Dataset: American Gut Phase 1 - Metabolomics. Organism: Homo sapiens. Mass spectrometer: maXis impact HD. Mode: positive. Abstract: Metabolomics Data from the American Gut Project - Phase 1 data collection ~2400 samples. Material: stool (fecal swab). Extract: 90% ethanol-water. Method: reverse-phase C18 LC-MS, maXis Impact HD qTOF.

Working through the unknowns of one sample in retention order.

add_spectrum(title="S1", parentMz=554.1918, rtSeconds=167, mz_values=[324.138, 276.135, 466.213, 106.065, 99.092, 248.141, 307.112, 554.191, 438.220, 117.102], intensity_values=[100, 34, 29, 27, 27, 21, 18, 18, 17, 16], annotation=["", "C14H18N3O3+", "C21H32N5O5S+", "C7H8N+", "C5H11N2+", "C15H20O3+•", "", "C23H32N5O9S+ precursor", "", "C5H13N2O+"])
Result: C23H32N5O9S+; most likely C23H31N5O9S as [M+H]+. No structure assigned. Class: Carboxylic acids and derivatives.
Ranked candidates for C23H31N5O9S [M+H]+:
CCN(CCNC(=O)NC(C(=O)NC(C(=O)O)C1NC(C(=O)O)C(C)(C)S1)c1ccccc1)C(=O)C(=O)O: 28%
none of these: 72%

add_spectrum(title="S2", parentMz=510.2025, rtSeconds=168, mz_values=[324.139, 466.210, 276.135, 438.216, 99.092, 106.064, 325.142, 175.088, 307.108, 350.117], intensity_values=[100, 39, 29, 22, 22, 22, 19, 16, 15, 13], annotation=["", "C21H32N5O5S+", "C14H18N3O3+", "C20H32N5O4S+", "C5H11N2+", "C7H8N+", "", "", "", "C16H20N3O4S+"])
Result: Best ion formula, uncertain: C22H32N5O7S+.

add_spectrum(title="S3", parentMz=554.1918, rtSeconds=168, mz_values=[324.138, 106.065, 276.134, 466.213, 99.091, 248.139, 325.139, 438.216, 554.192, 174.059], intensity_values=[100, 48, 39, 38, 25, 25, 22, 22, 17, 17], annotation=["", "C7H8N+", "C14H18N3O3+", "C21H32N5O5S+", "C5H11N2+", "C13H18N3O2+", "", "C20H32N5O4S+", "C23H32N5O9S+ precursor", "C7H12NO2S+"])
Result: C23H32N5O9S+; most likely C23H31N5O9S as [M+H]+. No structure assigned. Class: Carboxylic acids and derivatives.
Ranked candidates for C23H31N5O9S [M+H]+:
CCN(CCNC(=O)NC(C(=O)NC(C(=O)O)C1NC(C(=O)O)C(C)(C)S1)c1ccccc1)C(=O)C(=O)O: 28%
none of these: 72%

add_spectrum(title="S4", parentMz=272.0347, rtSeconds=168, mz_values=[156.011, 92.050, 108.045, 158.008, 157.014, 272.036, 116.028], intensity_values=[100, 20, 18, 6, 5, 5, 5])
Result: Ranked ion formulas (unconfirmed): C9H10N3O5S+ (score 0.08, explains 96%). By mass alone: 108.045 C6H6NO+, 92.050 C6H6N+.

add_spectrum(title="S5", parentMz=510.2024, rtSeconds=169, mz_values=[324.138, 466.211, 106.065, 438.219, 174.060, 117.102, 248.141, 307.110, 325.143, 276.136], intensity_values=[100, 47, 39, 37, 27, 26, 26, 25, 25, 24], annotation=["C15H22N3O3S+", "C21H32N5O5S+", "C7H8N+", "", "", "C5H13N2O+", "C15H20O3+•", "C15H19N2O3S+", "", "C11H22N3O3S+"])
Result: Best ion formula, uncertain: C22H32N5O7S+.

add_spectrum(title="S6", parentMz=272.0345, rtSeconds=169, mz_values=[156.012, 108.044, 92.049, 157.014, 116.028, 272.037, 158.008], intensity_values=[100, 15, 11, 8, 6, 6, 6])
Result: Ranked ion formulas (unconfirmed): C9H10N3O5S+ (score 0.15, explains 100%). By mass alone: 92.049 C6H6N+.

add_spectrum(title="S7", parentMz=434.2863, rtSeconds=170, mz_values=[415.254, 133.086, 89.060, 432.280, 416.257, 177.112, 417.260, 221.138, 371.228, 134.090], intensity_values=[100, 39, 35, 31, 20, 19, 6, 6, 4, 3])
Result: By mass alone: 133.086 C6H13O3+, 89.060 C4H9O2+. Possible markers: 133.086 (polyethylene glycol unit), 89.060 (polyethylene glycol unit).

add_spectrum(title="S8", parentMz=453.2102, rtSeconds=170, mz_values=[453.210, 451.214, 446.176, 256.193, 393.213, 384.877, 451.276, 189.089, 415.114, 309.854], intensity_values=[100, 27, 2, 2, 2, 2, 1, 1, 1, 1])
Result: Ion formula C18H38KO10+; adduct and structure open. This ion alone may not settle the call.

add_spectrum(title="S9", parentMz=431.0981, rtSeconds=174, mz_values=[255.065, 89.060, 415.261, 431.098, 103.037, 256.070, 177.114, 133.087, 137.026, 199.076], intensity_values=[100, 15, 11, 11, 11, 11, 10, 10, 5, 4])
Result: Losses from the precursor: C6H8O6 to 255.065. By mass alone: 89.060 C4H9O2+. Possible markers: 89.060 (polyethylene glycol unit).

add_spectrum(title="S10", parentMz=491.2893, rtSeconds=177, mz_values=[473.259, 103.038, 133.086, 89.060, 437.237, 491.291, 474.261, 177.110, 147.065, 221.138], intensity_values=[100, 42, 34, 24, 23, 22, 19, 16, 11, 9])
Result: Best ion formula, uncertain: C28H44O5P+. The call may need more than this one scan.

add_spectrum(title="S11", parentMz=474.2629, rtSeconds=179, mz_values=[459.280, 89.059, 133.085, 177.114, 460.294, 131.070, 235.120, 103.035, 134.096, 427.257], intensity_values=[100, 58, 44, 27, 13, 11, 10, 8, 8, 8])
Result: By mass alone: 134.096 C9H12N+, 131.070 C6H11O3+, 89.059 C4H9O2+. Possible markers: 89.059 (polyethylene glycol unit).

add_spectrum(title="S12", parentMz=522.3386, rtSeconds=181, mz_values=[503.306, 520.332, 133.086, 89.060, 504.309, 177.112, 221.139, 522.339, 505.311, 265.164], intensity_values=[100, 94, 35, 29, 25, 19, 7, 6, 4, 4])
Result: By mass alone: 133.086 C6H13O3+, 89.060 C4H9O2+. Possible markers: 133.086 (polyethylene glycol unit), 89.060 (polyethylene glycol unit).

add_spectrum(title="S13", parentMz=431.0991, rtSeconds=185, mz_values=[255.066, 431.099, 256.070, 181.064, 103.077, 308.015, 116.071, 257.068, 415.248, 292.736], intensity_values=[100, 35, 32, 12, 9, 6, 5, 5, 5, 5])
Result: Losses from the precursor: C6H8O6 to 255.066. By mass alone: 116.071 C5H10NO2+.

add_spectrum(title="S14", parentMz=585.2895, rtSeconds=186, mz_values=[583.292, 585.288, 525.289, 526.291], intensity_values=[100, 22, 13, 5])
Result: Best ion formula, uncertain: C24H50KO13+. This ion alone may not settle the call. Much of the strong signal is not assigned to this ion.

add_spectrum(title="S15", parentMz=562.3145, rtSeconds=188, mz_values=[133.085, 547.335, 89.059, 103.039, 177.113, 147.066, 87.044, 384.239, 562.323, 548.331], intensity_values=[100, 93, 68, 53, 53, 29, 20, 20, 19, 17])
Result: By mass alone: 103.039 C4H7O3+, 89.059 C4H9O2+, 87.044 C4H7O2+. Possible markers: 89.059 (polyethylene glycol unit).
